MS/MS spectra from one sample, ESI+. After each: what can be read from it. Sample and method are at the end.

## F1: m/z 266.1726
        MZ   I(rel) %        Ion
   81.0701       19.5    C6H9+
   95.0855       15.0   C7H11+
   97.0647        6.8   C6H9O+
  109.1014       10.4   C8H13+
  127.0637        6.4
  136.1198       10.0
  148.1199        7.4
  248.2383       11.7
  249.2197       12.0
  254.8753        7.8
  266.1725      100.0 C13H25NNaO3+ (precursor)
What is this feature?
Ion formula probably C13H25NNaO3+. This ion alone may not settle the call. It comes off at 263 s.

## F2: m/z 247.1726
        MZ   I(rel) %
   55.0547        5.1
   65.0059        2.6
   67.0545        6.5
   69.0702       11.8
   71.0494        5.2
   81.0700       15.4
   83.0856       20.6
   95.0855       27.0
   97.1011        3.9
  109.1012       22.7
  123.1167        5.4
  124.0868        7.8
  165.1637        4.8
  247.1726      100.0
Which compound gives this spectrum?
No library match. Tentative formulas, best first: C13H27O2S+, score 0.85. The first would be C13H26O2S as [M+H]+. Under C13H27O2S+: peaks explained: 165.1637 C12H21+, 123.1167 C9H15+, 109.1012 C8H13+, 97.1011 C7H13+, 95.0855 C7H11+, 83.0856 C6H11+, 81.0700 C6H9+, 71.0494 C4H7O+, 69.0702 C5H9+, 67.0545 C5H7+, 65.0059 CH5OS+, 55.0547 C4H7+. It comes off at 269 s.

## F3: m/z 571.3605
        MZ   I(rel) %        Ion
   63.0355        7.3
   74.1029        6.6
   79.0540        6.9    C6H7+
   81.0700       18.8    C6H9+
   83.0492       19.5   C5H7O+
  119.0850        9.4   C9H11+
  249.3021        7.7
  511.3403       21.7 C30H48NaO5+
  571.3616      100.0 C32H52NaO7+ (precursor)
Which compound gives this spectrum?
Ion formula probably C32H52NaO7+. It comes off at 269 s.
Possible structures for C32H52O7 [M+Na]+ (probability): CC(=O)OC1CC(C)C(O)(CCC2=CC(=O)OC2)C2(C(O)CCC(C)C)C(O)CCC(C)(C3CCCCC3)C12 (0.09) | COC1CC2(C)C(CCC2C(C)C(O)CCC(C)C)C2=CC(OC(C)=O)C3C(OC(C)=O)C(O)CCC3(C)C21 (0.04) | something else (0.87)

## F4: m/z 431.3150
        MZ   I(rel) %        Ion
   81.0700       17.6    C6H9+
   93.0700        9.9    C7H9+
   95.0854       10.3   C7H11+
   99.0802        9.3  C6H11O+
  107.0853       17.0   C8H11+
  109.1011       14.6   C8H13+
  121.1010       13.2
  125.0963       13.7  C8H13O+
  136.0619       11.5
  137.0458       30.5
  159.1170       10.4  C12H15+
  395.2931       10.3 C27H39O2+
  413.3051       18.4 C27H41O3+
  431.3164      100.0 C27H43O4+ (precursor)
Which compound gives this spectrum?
Ion formula C27H43O4+; adduct and structure open. It comes off at 279 s.

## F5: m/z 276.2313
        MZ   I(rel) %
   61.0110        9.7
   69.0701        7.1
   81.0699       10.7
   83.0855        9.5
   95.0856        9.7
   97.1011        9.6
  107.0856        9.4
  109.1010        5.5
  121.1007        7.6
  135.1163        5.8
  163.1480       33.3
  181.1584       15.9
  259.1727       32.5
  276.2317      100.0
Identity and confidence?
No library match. No formula scored well. By mass alone: 163.1480 C12H19+, 135.1163 C10H15+, 109.1010 C8H13+, 107.0856 C8H11+, 97.1011 C7H13+, 95.0856 C7H11+, 83.0855 C6H11+, 81.0699 C6H9+, 69.0701 C5H9+. It comes off at 290 s.

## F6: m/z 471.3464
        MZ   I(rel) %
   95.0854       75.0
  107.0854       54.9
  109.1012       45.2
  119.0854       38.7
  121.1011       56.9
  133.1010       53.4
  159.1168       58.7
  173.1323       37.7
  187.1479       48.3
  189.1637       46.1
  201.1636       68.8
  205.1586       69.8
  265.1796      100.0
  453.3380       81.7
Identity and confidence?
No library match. No formula scored well. By mass alone: 173.1323 C13H17+, 159.1168 C12H15+, 133.1010 C10H13+, 119.0854 C9H11+, 109.1012 C8H13+, 107.0854 C8H11+, 95.0854 C7H11+. It comes off at 314 s.

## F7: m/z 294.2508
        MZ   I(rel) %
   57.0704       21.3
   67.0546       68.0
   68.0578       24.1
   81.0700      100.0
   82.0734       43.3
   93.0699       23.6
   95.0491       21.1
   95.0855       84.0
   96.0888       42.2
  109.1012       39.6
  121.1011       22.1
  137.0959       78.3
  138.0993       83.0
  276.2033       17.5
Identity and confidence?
Ion formula probably C19H33O2+. What was isolated is the M+1 isotope of that ion. It comes off at 325 s.

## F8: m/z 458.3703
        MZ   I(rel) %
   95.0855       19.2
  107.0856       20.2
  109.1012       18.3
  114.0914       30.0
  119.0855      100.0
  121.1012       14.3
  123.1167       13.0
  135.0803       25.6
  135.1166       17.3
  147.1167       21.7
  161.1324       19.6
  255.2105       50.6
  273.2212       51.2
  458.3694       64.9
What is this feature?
Ion formula C30H49O3+; adduct and structure open. What was isolated is the M+1 isotope of that ion. It comes off at 334 s.

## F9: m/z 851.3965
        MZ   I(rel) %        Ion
   62.0605       30.0
   68.8801        4.4
   71.0859        6.1   C5H11+
  155.0099        6.5
  254.2475       10.5
  285.2428      100.0 C17H33O3+
  348.6713        5.4
  408.2514       19.0 C23H36O6+•
  426.2615       25.5 C23H38O7+•
  437.1932       31.9 C24H30NaO6+
  468.5410        6.0
  622.5121        6.0
  642.3265        5.6
  769.3207        5.7
What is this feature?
[2M+Na]+ of C24H30O6; a weak lead is Eplerenone, COC(=O)C1C=C2CC(=O)CCC2(C)C23OC2CC2(C)C(CCC24CCC(=O)O4)C13 or something close to it. This ion alone may not settle the call. It comes off at 337 s.

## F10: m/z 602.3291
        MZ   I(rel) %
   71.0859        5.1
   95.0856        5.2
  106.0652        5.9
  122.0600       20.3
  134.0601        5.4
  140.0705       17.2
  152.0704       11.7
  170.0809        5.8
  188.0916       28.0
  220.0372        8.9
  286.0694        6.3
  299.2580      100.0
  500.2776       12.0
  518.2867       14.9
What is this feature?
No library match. Tentative formulas, best first: C26H53NO12P+, score 0.27. By mass alone: 170.0809 C8H12NO3+, 152.0704 C8H10NO2+, 140.0705 C7H10NO2+, 122.0600 C7H8NO+, 106.0652 C7H8N+, 95.0856 C7H11+, 71.0859 C5H11+. It comes off at 342 s.

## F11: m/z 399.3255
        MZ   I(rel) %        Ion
   81.0700       32.6    C6H9+
   93.0699       21.9    C7H9+
   95.0855       46.3   C7H11+
   97.1012       18.6   C7H13+
  109.1010       31.6   C8H13+
  121.1011       20.5
  135.1169       32.5  C10H15+
  145.0607       51.1
  147.1168       20.8  C11H15+
  149.1322       19.5  C11H17+
  161.1327       32.4  C12H17+
  175.1480       24.0  C13H19+
  215.1794       20.5  C16H23+
  399.3257      100.0 C27H43O2+ (precursor)
What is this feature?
Ion C27H43O2+, likely [M+H-2H2O]+ of C27H46O4; structure open. It comes off at 358 s.
Possible structures (probability): 3beta,7beta-Dihydroxy-5beta-cholestan-26-oic acid, CC(CCCC(C)C1CCC2C3C(O)CC4CC(O)CCC4(C)C3CCC12C)C(=O)O as [M+H-2H2O]+ (0.21) | 3-hydroxy-5-cholestenoic acid, CC(CCCC(C)C1CCC2C3CC=C4CC(O)CCC4(C)C3CCC12C)C(=O)O as [M+H-H2O]+ (0.20) | something else (0.59)

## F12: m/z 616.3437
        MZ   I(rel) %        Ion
   57.0704        6.6    C4H9+
   62.0605        8.9  C2H8NO+
   86.0602        7.9  C4H8NO+
  106.0653        7.9   C7H8N+
  122.0603       24.4  C7H8NO+
  134.0599       10.0  C8H8NO+
  140.0704       18.1 C7H10NO2+
  152.0706       20.0 C8H10NO2+
  170.0804        6.7 C8H12NO3+
  188.0917       32.3 C8H14NO4+
  220.0368        8.9 C7H11NO5P+
  286.0694       27.1 C8H17NO8P+
  313.2734      100.0 C19H37O3+
  514.2911       12.3 C26H45NO7P+
Best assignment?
Ion C27H55NO12P+, likely [M+H]+ of C27H54NO12P; structure open. It comes off at 360 s.

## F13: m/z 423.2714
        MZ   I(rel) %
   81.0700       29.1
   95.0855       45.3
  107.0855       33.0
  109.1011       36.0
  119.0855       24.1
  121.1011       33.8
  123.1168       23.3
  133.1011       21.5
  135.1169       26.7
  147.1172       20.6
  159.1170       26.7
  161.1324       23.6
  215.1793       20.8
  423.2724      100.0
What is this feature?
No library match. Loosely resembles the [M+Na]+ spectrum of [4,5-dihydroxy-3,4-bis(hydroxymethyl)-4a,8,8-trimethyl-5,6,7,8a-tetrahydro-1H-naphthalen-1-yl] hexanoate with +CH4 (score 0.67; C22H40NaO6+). Tentative formulas, best first: C22H38F3O4+, score 0.24; C22H40NaO6+, score 0.12. By mass alone: 161.1324 C12H17+, 159.1170 C12H15+, 147.1172 C11H15+, 135.1169 C10H15+, 133.1011 C10H13+, 123.1168 C9H15+, 119.0855 C9H11+, 109.1011 C8H13+, 107.0855 C8H11+, 95.0855 C7H11+, 81.0700 C6H9+. It comes off at 372 s.

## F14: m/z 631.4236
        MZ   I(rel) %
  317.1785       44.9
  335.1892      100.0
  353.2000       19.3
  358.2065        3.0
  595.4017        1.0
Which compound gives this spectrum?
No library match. Tentative formulas, best first: C36H60N2O5P+, score 0.08. It comes off at 383 s.

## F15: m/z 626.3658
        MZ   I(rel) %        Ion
   62.0605       23.0  C2H8NO+
   81.0699        8.1    C6H9+
   86.0602       13.3  C4H8NO+
   98.9842       13.1   H4O4P+
  152.0704        9.4 C8H10NO2+
  207.0053       14.6 C6H8O6P+
  243.0263        9.7 C6H12O8P+
  250.0476        8.4 C8H13NO6P+
  286.0688       43.1 C8H17NO8P+
  292.2998      100.0 C20H38N+
  302.3630        8.9
  310.3104       20.0 C20H40NO+
  390.2771       22.1 C20H41NO4P+
  534.3181       43.9 C26H49NO8P+
Which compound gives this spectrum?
Ion formula probably C29H57NO11P+. It comes off at 384 s.

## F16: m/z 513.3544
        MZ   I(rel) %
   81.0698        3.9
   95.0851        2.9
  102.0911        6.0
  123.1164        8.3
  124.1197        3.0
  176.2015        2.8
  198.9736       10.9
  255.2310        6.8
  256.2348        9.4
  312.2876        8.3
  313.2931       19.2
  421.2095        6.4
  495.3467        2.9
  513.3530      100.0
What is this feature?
Ion formula probably C30H50NaO5+. This scan alone may not settle the call. It comes off at 399 s.

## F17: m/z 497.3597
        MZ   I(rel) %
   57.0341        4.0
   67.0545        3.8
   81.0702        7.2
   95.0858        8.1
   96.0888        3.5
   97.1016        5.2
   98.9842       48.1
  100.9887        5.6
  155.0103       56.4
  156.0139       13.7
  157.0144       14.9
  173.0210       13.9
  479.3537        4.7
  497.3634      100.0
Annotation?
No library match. Tentative formulas, best first: C25H54O7P+, score 0.45; C30H50NaO4+, score 0.11. By mass alone: 97.1016 C7H13+, 95.0858 C7H11+, 81.0702 C6H9+, 67.0545 C5H7+, 57.0341 C3H5O+. It comes off at 407 s.

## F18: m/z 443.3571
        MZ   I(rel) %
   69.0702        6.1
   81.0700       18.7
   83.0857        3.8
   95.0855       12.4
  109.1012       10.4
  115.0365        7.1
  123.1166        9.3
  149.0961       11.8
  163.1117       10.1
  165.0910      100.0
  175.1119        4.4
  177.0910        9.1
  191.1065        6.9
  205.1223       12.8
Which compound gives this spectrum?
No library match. No formula scored well. By mass alone: 163.1117 C11H15O+, 149.0961 C10H13O+, 123.1166 C9H15+, 109.1012 C8H13+, 95.0855 C7H11+, 81.0700 C6H9+, 69.0702 C5H9+. It comes off at 427 s.

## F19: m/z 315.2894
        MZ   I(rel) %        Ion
   55.0546       10.3    C4H7+
   57.0340       61.4   C3H5O+
   57.0703       11.9    C4H9+
   69.0702       25.7    C5H9+
   71.0859        6.0   C5H11+
   75.0443      100.0  C3H7O2+
   75.9692        6.8
   83.0856       16.1   C6H11+
   97.1012       22.1   C7H13+
  135.1169        8.0  C10H15+
  147.1164       11.6  C11H15+
  176.2177        8.8
  228.2096        7.1
  312.2829        7.1
Which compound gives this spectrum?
Probably MG O-16:1, C19H38O3, as [M+H]+. It comes off at 430 s.

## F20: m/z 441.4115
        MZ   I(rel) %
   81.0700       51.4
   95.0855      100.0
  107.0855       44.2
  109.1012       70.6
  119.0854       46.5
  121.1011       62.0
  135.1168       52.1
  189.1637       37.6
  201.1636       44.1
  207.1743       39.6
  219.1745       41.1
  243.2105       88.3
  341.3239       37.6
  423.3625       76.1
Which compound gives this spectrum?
Ion C27H54NO3+, likely [M+H]+ of C27H53NO3; structure open. What was isolated is the M+1 isotope of that ion. It comes off at 436 s.

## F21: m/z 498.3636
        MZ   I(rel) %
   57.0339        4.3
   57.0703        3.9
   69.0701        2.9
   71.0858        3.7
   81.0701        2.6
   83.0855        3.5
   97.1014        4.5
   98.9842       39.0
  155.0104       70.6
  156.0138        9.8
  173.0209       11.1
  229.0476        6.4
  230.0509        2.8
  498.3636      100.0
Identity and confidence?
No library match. No formula scored well. By mass alone: 97.1014 C7H13+, 71.0858 C5H11+, 57.0703 C4H9+, 57.0339 C3H5O+. It comes off at 445 s.

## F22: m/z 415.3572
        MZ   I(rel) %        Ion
   81.0700        4.9    C6H9+
   83.0855        4.0
   95.0856       12.1   C7H11+
  109.1012        9.1   C8H13+
  119.0855      100.0   C9H11+
  121.1008        5.4
  133.1013        7.0  C10H13+
  147.1169        4.0
  159.1167        5.4  C12H15+
  163.1122        4.7 C11H15O+
  253.1942        4.3
  379.3353        8.0  C28H43+
  397.3475       44.9 C28H45O+
  415.3570        8.5 C28H47O2+ (precursor)
What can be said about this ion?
Ion formula C28H47O2+; adduct and structure open. This scan alone may not settle the call. It comes off at 447 s.

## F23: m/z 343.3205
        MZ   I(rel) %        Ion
   55.0547        6.2    C4H7+
   57.0339       71.8   C3H5O+
   57.0704       14.7    C4H9+
   65.9350        2.5
   69.0702       24.3    C5H9+
   71.0858       10.3   C5H11+
   75.0443      100.0  C3H7O2+
   83.0856       16.5   C6H11+
   85.1011        6.7   C6H13+
   97.1013       20.2   C7H13+
  111.1167       10.9   C8H15+
  191.2168        2.8
  214.2731        3.4
Best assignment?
Tentatively the lipid MG O-18:1 (C21H42O3, [M+H]+). It comes off at 461 s.

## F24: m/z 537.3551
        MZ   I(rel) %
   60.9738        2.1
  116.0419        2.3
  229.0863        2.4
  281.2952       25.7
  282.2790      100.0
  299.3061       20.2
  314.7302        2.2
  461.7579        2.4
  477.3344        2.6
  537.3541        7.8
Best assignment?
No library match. No formula scored well. It comes off at 525 s.

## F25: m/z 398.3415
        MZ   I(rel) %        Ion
   68.9311        5.4
   74.9723        5.7
   86.0425        4.7
   86.0964       70.8  C5H12N+
  113.9378        5.4
  130.0314        5.3
  132.1019       49.9
  160.0456        6.0
  267.0768        5.8
  281.1650        6.8
  398.3415      100.0 C27H44NO+ (precursor)
Annotation?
Ion C27H44NO+, likely [M+H]+ of C27H43NO; structure open. This scan alone may not settle the call. It comes off at 526 s.

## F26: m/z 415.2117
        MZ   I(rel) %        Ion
   62.8891        5.6
   69.8783        4.8
   86.9315        6.7
   91.8651        5.2
  104.9921       29.1
  106.8527        4.5
  119.0855      100.0   C9H11+
  248.8988        6.4
Best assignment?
Ion formula probably C24H31O6+. It comes off at 555 s.
Possible structures (probability): Schizandrin, COc1cc2c(c(OC)c1OC)-c1c(cc(OC)c(OC)c1OC)CC(C)(O)C(C)C2 as [M+H-H2O]+ (0.30) | Dimethyldibenzylidene sorbitol, Cc1ccc(C2OC3COC(c4ccc(C)c(C)c4)OC3C(C(O)CO)O2)cc1C as [M+H]+ (0.06) | something else (0.64)

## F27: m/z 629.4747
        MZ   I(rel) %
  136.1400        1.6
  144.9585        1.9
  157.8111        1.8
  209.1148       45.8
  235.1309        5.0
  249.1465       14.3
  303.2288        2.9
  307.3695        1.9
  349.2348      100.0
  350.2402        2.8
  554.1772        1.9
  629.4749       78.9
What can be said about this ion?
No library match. Tentative formulas, best first: C37H66NaO6+, score 0.17. It comes off at 580 s.

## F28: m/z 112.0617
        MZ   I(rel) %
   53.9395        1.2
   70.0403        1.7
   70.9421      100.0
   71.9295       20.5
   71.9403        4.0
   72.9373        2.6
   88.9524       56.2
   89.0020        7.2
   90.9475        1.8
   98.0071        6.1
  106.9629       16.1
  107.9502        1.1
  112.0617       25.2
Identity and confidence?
Ion formula probably C3H6N5+. Some main peaks are unassigned, so the spectrum may be mixed. It comes off at 735 s.

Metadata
Source given for the study: environmental samples
Instrument: Q Exactive
Method: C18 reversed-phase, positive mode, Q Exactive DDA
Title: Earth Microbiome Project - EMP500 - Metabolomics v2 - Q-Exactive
